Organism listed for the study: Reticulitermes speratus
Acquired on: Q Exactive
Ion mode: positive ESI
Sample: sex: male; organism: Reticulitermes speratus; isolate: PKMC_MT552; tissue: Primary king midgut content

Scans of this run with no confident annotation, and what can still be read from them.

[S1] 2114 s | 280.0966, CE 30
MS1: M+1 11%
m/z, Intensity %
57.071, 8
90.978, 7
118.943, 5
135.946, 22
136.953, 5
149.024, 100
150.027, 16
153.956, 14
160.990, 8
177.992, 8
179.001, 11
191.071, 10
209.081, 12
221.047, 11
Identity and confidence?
Candidate ion formulas, none certain: C17H14NO3+ (30% of fragment height). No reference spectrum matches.

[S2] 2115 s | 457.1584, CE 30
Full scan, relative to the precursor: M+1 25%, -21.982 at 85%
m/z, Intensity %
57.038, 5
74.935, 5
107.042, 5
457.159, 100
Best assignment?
Ion formula probably C21H26N2NaO8+. Another ion of the same compound would help confirm this.

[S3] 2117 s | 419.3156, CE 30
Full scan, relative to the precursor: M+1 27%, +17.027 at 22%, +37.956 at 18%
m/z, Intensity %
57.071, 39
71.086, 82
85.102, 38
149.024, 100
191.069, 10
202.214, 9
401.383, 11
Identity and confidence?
Likely formula C26H42O4 ([M+H]+, ion C26H43O4+). Likely class: Benzene and substituted derivatives.
Possible structures for C26H42O4 [M+H]+ (probability): Diisononyl phthalate, CC(C)CCCCCCOC(=O)c1ccccc1C(=O)OCCCCCCC(C)C 30%; Bis(3,5,5-trimethylhexyl) phthalate, CC(CCOC(=O)c1ccccc1C(=O)OCCC(C)CC(C)(C)C)CC(C)(C)C 5%; bis(2,4-dimethylheptyl) benzene-1,2-dicarboxylate, CCCC(C)CC(C)COC(=O)c1ccccc1C(=O)OCC(C)CC(C)CCC 3%; other 62%
Assigned peaks: 149.024 C8H5O3+; 85.102 C6H13+; 71.086 C5H11+; 57.071 C4H9+

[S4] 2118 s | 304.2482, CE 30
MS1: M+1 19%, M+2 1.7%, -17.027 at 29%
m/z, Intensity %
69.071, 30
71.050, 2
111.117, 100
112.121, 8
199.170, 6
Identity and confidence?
Likely 2,2,4-Trimethyl-1,3-pentadienol diisobutyrate, CC(C)C(=O)OCC(C)(C)C(OC(=O)C(C)C)C(C)C (C16H30O4, [M+NH4]+). Likely class: Carboxylic acids and derivatives.
Possible structures for C16H30O4 [M+NH4]+ (probability): 2,2,4-Trimethyl-1,3-pentadienol diisobutyrate, CC(C)C(=O)OCC(C)(C)C(OC(=O)C(C)C)C(C)C 87%; (3-butanoyloxy-2,2,4-trimethylpentyl) butanoate, CCCC(=O)OCC(C)(C)C(OC(=O)CCC)C(C)C 4%; other 9%
Assigned peaks: 199.170 C12H23O2+ (C4H11NO2 lost); 111.117 C8H15+ (C8H19NO4 lost); 69.071 C5H9+

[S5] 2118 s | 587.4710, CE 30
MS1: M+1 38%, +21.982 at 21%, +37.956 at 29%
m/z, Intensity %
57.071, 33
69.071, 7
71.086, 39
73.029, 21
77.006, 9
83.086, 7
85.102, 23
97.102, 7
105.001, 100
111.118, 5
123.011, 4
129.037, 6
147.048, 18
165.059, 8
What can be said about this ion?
Ion formula probably C34H67O5S+.
Possible structures for C34H66O5S [M+H]+ (probability): CCCCCCCCCCCCCCOC(=O)CC[S+]([O-])CCC(=O)OCCCCCCCCCCCCCC (in silico) 15%; other 85%
Assigned peaks: 165.059 C6H13O3S+; 147.048 C6H11O2S+; 129.037 C6H9OS+; 123.011 C3H7O3S+; 111.118 C8H15+; 105.001 C3H5O2S+; 97.102 C7H13+; 85.102 C6H13+; 83.086 C6H11+; 77.006 C2H5OS+; 73.029 C3H5O2+; 71.086 C5H11+; 69.071 C5H9+; 57.071 C4H9+

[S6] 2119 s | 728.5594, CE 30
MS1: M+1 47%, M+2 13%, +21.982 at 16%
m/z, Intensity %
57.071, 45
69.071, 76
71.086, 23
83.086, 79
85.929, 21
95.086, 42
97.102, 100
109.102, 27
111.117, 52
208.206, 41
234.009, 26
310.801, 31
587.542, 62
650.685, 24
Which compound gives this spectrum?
Likely formula C41H78NO7P ([M+H]+, ion C41H79NO7P+). Likely class: Glycerophospholipids.
Assigned peaks: 587.542 C39H71O3+ (C2H8NO4P lost); 208.206 C14H26N+; 111.117 C8H15+; 109.102 C8H13+; 97.102 C7H13+; 95.086 C7H11+; 83.086 C6H11+; 71.086 C5H11+; 69.071 C5H9+; 57.071 C4H9+

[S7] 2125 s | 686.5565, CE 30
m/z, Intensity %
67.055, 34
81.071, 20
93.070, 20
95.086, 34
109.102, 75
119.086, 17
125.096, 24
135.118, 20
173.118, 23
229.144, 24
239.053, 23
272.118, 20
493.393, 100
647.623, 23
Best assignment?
No formula scored well. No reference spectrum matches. The spectrum may be mixed.

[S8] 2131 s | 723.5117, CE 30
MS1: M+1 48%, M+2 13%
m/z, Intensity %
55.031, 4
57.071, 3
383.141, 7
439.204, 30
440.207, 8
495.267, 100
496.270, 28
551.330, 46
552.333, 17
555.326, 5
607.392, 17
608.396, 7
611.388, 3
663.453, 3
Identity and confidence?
Candidate ion formulas, none certain: C45H72O5P+ (59% of fragment height). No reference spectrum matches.

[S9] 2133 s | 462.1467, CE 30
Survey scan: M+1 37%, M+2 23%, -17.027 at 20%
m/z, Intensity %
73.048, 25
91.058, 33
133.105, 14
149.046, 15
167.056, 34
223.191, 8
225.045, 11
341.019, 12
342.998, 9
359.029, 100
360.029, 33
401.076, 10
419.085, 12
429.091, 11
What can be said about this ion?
Reads as siloxane background ion.

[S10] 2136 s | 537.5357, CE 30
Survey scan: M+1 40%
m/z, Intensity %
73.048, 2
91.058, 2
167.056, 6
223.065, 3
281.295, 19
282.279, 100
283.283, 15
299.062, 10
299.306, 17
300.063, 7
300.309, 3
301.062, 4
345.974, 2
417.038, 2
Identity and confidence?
Likely formula C34H68N2O2 ([M+H]+, ion C34H69N2O2+). This spectrum alone may not be enough to confirm it.
Possible structures for C34H68N2O2 [M+H]+ (probability): N-[2-(hexadecanoylamino)ethyl]hexadecanamide, CCCCCCCCCCCCCCCC(=O)NCCNC(=O)CCCCCCCCCCCCCCC 48%; other 52%
Assigned peaks: 299.306 C18H39N2O+; 282.279 C18H36NO+

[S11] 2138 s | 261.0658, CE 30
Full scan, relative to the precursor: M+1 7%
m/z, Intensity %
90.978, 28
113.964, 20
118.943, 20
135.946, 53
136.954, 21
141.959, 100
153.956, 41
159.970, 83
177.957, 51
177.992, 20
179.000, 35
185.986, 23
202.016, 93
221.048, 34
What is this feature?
Reads as iron adduct ion (FeC9H19NO4+).

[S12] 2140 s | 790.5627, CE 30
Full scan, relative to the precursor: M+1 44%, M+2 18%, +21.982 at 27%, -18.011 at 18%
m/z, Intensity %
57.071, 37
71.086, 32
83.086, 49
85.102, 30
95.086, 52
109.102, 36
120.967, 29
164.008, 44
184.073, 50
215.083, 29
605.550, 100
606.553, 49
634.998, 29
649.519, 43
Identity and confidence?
No formula scored well. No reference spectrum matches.

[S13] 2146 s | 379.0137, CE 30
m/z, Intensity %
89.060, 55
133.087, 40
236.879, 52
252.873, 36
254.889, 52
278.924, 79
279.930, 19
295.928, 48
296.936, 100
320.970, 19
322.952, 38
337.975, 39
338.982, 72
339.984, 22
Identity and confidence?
Reads as inorganic or metal-containing ion.

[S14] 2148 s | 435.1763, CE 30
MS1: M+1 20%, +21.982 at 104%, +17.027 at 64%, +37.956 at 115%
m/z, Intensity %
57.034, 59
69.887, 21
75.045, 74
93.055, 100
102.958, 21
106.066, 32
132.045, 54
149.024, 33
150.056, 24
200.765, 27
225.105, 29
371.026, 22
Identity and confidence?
Ion formula probably C21H27N2O8+.
Possible structures for C21H26N2O8 [M+H]+ (probability): O=C(Nc1ccc(Cc2ccc(NC(=O)OCC(O)CO)cc2)cc1)OCC(O)CO (in silico) 18%; other 82%
Assigned peaks: 150.056 C8H8NO2+; 149.024 C8H5O3+; 132.045 C8H6NO+; 106.066 C7H8N+; 93.055 C3H9O3+; 75.045 C3H7O2+; 57.034 C3H5O+

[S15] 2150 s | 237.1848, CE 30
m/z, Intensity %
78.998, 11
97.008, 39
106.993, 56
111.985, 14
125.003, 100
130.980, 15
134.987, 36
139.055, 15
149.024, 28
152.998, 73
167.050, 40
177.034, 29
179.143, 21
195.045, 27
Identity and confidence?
Ion formula probably C15H25O2+. This spectrum alone may not be enough to confirm it. Some main peaks are unassigned, so the spectrum may be mixed. The spectrum may be mixed.

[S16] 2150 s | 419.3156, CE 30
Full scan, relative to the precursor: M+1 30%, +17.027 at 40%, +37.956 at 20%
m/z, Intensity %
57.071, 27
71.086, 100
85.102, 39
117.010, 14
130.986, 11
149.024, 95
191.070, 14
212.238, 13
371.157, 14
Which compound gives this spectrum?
Likely formula C26H42O4 ([M+H]+, ion C26H43O4+). Likely class: Benzene and substituted derivatives.
Possible structures for C26H42O4 [M+H]+ (probability): Diisononyl phthalate, CC(C)CCCCCCOC(=O)c1ccccc1C(=O)OCCCCCCC(C)C 30%; Bis(3,5,5-trimethylhexyl) phthalate, CC(CCOC(=O)c1ccccc1C(=O)OCCC(C)CC(C)(C)C)CC(C)(C)C 5%; bis(2,4-dimethylheptyl) benzene-1,2-dicarboxylate, CCCC(C)CC(C)COC(=O)c1ccccc1C(=O)OCC(C)CC(C)CCC 3%; other 62%
Assigned peaks: 191.070 C11H11O3+; 149.024 C8H5O3+; 85.102 C6H13+; 71.086 C5H11+; 57.071 C4H9+

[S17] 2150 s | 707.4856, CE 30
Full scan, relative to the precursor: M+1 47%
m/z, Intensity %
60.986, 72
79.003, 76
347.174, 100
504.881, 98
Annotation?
Ion formula probably C39H72KO8+. Another ion of the same compound would help confirm this.

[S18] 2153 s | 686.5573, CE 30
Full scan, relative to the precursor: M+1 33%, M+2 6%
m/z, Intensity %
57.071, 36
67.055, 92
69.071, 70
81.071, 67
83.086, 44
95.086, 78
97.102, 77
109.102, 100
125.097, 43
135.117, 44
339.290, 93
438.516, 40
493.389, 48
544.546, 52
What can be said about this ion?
Ion formula probably C39H76NO8+.
Assigned peaks: 544.546 C37H70NO+ (C2H6O7 lost); 339.290 C21H39O3+; 135.117 C10H15+; 125.097 C8H13O+; 109.102 C8H13+; 97.102 C7H13+; 95.086 C7H11+; 83.086 C6H11+; 81.071 C6H9+; 69.071 C5H9+; 67.055 C5H7+; 57.071 C4H9+

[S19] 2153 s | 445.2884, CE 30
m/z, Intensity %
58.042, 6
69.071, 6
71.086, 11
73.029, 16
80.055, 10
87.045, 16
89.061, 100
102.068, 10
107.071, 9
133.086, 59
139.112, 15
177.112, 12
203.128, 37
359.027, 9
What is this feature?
No formula scored well. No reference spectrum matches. The spectrum may be mixed.

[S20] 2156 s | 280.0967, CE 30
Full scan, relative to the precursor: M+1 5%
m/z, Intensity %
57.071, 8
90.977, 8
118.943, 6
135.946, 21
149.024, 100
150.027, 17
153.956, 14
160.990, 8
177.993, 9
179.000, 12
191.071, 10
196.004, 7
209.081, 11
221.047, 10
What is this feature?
Candidate ion formulas, none certain: C17H14NO3+ (36% of fragment height). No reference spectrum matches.

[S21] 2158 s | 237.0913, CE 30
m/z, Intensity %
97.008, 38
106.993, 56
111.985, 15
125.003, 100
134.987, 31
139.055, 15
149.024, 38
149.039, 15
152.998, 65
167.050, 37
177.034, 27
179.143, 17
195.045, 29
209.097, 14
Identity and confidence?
No formula scored well. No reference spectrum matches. The spectrum may be mixed.

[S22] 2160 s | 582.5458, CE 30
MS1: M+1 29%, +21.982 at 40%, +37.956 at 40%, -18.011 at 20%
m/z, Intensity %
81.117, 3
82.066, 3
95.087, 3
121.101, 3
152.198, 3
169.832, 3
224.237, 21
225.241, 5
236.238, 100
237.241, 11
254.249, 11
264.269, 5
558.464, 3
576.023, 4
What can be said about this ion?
Likely formula C36H71NO4 ([M+H]+, ion C36H72NO4+). Likely class: Sphingolipids.
Assigned peaks: 264.269 C18H34N+; 254.249 C16H32NO+; 236.238 C16H30N+; 224.237 C15H30N+

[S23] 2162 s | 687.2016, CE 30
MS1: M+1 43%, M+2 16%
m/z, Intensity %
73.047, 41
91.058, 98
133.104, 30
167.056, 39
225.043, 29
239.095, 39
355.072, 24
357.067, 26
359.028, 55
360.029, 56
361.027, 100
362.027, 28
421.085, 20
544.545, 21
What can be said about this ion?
Reads as siloxane background ion. This scan alone may not settle the call.

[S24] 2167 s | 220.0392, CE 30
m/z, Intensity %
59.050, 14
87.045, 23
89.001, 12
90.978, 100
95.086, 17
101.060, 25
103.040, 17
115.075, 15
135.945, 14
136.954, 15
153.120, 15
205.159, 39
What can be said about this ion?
No formula scored well. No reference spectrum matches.

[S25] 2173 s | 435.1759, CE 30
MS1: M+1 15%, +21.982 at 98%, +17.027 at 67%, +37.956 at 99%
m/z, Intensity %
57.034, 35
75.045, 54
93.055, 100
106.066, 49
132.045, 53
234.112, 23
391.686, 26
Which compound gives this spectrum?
Ion formula probably C21H27N2O8+.
Possible structures for C21H26N2O8 [M+H]+ (probability): O=C(Nc1ccc(Cc2ccc(NC(=O)OCC(O)CO)cc2)cc1)OCC(O)CO (in silico) 18%; other 82%
Assigned peaks: 234.112 C13H16NO3+; 132.045 C8H6NO+; 106.066 C7H8N+; 93.055 C3H9O3+; 75.045 C3H7O2+; 57.034 C3H5O+

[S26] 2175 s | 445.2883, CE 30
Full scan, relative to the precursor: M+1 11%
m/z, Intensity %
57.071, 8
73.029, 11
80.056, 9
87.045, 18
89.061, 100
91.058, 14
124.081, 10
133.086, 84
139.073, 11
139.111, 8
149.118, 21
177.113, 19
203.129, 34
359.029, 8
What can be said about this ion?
No formula scored well. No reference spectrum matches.

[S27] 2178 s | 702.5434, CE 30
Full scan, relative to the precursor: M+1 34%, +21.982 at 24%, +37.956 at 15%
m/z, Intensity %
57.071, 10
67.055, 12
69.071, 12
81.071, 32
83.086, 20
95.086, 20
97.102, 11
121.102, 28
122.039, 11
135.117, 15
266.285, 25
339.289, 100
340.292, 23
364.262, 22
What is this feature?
Composition C39H77NO7P+; not identified further. Likely class: Glycerophospholipids.
Assigned peaks: 364.262 C18H39NO4P+; 266.285 C18H36N+; 135.117 C10H15+; 121.102 C9H13+; 97.102 C7H13+; 95.086 C7H11+; 83.086 C6H11+; 81.071 C6H9+; 69.071 C5H9+; 67.055 C5H7+; 57.071 C4H9+

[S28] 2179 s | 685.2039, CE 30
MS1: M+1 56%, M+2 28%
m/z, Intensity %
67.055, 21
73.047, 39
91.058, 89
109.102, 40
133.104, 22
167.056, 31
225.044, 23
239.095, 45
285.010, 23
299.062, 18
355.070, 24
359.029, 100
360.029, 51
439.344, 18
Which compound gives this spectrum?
Reads as siloxane background ion.

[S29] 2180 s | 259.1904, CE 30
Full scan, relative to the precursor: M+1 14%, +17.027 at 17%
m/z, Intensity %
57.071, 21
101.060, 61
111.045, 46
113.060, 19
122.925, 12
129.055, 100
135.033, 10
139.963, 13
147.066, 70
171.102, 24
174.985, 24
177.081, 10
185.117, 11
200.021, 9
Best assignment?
[M+H]+ of C14H26O4; best candidate, uncertain: dibutyladipate, CCCCOC(=O)CCCCC(=O)OCCCC. Likely class: Fatty Acyls.
Possible structures for C14H26O4 [M+H]+ (probability): dibutyladipate, CCCCOC(=O)CCCCC(=O)OCCCC 54%; Diisobutyl adipate, CC(C)COC(=O)CCCCC(=O)OCC(C)C 19%; other 27%
Assigned peaks: 185.117 C10H17O3+ (C4H10O lost); 171.102 C9H15O3+ (C5H12O lost); 147.066 C6H11O4+ (C8H16 lost); 129.055 C6H9O3+ (C8H18O lost); 113.060 C6H9O2+ (C8H18O2 lost); 111.045 C6H7O2+ (C8H20O2 lost); 101.060 C5H9O2+ (C9H18O2 lost); 57.071 C4H9+
